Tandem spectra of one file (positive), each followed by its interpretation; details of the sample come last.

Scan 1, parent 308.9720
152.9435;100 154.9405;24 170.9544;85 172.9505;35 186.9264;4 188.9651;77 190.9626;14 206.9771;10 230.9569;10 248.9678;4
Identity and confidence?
Likely inorganic or metal-containing ion. (p = 0.80). Eluted at 39 s.

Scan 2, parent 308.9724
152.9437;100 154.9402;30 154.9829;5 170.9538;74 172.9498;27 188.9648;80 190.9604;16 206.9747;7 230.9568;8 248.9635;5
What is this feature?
Likely inorganic or metal-containing ion. (p = 0.80). Eluted at 52 s.

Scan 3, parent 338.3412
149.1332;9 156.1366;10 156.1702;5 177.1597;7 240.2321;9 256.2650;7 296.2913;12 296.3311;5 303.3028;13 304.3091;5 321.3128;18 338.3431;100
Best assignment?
Ion formula C22H44NO+; adduct and structure open. Eluted at 347 s.

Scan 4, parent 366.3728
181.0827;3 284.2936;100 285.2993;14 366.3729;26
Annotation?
[M+H]+ of C24H47NO; a weak lead is N-cyclohexyloctadecanamide, CCCCCCCCCCCCCCCCCC(=O)NC1CCCCC1 or something close to it. (p = 0.66). Eluted at 375 s.
Peaks: m/z 366.3729 C24H48NO+ precursor | m/z 284.2936 C18H38NO+
Structure candidates for C24H47NO [M+H]+, most likely first: N-cyclohexyloctadecanamide, CCCCCCCCCCCCCCCCCC(=O)NC1CCCCC1 66% | other 34%

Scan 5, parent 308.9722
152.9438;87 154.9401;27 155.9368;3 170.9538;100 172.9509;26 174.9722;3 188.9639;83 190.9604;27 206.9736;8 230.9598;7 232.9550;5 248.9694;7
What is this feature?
Likely inorganic or metal-containing ion. (p = 0.80). Eluted at 14 s.

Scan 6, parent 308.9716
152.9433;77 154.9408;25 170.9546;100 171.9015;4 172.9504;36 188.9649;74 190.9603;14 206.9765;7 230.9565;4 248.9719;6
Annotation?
Likely inorganic or metal-containing ion. (p = 0.80). Eluted at 82 s.

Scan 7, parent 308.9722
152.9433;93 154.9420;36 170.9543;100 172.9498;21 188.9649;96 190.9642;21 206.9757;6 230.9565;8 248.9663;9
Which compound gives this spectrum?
Likely inorganic or metal-containing ion. (p = 0.80). Eluted at 89 s.

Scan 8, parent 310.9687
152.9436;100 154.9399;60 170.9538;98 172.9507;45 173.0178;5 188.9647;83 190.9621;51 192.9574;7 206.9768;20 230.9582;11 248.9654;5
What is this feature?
Likely inorganic or metal-containing ion. (p = 0.80). Eluted at 48 s.

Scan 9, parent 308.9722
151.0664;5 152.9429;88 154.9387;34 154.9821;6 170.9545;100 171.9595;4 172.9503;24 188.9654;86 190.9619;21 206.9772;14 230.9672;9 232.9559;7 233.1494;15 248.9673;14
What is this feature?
Likely inorganic or metal-containing ion. (p = 0.80). Eluted at 54 s.

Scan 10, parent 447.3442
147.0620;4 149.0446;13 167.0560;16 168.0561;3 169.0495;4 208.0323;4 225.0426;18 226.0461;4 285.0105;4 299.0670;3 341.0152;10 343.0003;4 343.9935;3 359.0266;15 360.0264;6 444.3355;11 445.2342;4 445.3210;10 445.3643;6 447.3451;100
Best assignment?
Likely siloxane background ion. (p = 0.95). Eluted at 397 s.

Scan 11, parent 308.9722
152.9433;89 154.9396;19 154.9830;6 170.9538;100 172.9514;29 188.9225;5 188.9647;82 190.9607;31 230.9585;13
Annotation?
Likely inorganic or metal-containing ion. (p = 0.80). Eluted at 85 s.

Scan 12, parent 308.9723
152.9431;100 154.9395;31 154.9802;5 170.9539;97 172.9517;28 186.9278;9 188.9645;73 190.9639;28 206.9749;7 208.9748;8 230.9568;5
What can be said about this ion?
Likely inorganic or metal-containing ion. (p = 0.80). Eluted at 56 s.

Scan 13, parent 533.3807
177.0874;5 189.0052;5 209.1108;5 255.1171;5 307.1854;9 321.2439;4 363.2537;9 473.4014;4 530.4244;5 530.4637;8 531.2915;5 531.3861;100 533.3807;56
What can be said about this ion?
Best ion formula, uncertain: C30H54NaO6+. A better scan would help confirm this. Some main peaks are unassigned, so the spectrum may be mixed. Eluted at 396 s.

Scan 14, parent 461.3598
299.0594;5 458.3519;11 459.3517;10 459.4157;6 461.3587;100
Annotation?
Best ion formula, uncertain: C27H50NaO4+. A better scan would help confirm this. Eluted at 385 s.

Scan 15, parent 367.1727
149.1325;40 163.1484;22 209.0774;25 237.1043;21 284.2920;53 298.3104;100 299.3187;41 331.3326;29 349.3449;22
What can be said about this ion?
Small ions: 163.1484 C12H19+, 149.1325 C11H17+. Eluted at 390 s.

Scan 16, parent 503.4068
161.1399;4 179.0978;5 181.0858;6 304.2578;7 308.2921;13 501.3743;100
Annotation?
Best ion formula, uncertain: C30H56NaO4+. This ion alone may not settle the call. Some main peaks are unassigned, so the spectrum may be mixed. Eluted at 410 s.

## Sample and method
Instrument: maXis
Run type: standard
Material: synthetic acyl ester mixture with fatty acid C24:0
Method: LC-MS/MS, maXis Q-ToF, positive mode
Study: Synthetic mixtures of acyl esters
Tags: acyl esters, lipid
